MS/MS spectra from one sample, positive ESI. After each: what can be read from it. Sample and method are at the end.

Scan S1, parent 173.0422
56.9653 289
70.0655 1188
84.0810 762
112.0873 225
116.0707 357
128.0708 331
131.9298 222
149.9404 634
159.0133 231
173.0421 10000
No confident formula. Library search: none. Retention time: 0.3 min.

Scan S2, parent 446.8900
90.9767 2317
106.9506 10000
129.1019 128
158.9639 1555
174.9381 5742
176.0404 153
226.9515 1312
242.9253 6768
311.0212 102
Reads as inorganic or metal-containing ion. (p = 0.80). Retention time: 0.3 min.

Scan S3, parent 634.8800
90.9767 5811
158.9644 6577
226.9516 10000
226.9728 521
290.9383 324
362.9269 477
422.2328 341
Reads as inorganic or metal-containing ion. (p = 0.80). Retention time: 0.3 min.

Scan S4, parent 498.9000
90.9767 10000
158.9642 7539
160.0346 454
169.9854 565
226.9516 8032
Reads as salt cluster ion (C7H3O10F6Na6+). (p = 0.96). Retention time: 0.3 min.

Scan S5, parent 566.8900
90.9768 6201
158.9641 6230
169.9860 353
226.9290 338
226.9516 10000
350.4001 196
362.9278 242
Reads as inorganic or metal-containing ion. (p = 0.80). Retention time: 0.3 min.

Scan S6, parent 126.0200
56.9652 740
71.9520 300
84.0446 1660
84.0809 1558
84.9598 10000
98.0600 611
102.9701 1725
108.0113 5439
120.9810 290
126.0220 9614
C2H8NO3S+; most likely C2H7NO3S as [M+H]+. No structure assigned. Retention time: 0.3 min.

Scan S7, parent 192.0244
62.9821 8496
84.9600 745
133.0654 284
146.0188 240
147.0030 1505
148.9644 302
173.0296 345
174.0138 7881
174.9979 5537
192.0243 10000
Mass differences fit NH3 to 174.9979, H2O to 174.0138, CH3NO to 147.0030, C5H7NO3 to 62.9821. No confident formula. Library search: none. Retention time: 0.3 min.

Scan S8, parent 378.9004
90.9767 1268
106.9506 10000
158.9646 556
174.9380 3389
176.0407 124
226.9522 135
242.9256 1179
Reads as inorganic or metal-containing ion. (p = 0.80). Retention time: 0.3 min.

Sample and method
Organism: Rattus
MS platform: Q Exactive
Preparation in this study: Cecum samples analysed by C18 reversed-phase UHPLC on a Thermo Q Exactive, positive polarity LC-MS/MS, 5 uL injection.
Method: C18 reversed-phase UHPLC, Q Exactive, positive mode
Material: cecum
Study: SEED - Rat Cecum
Repository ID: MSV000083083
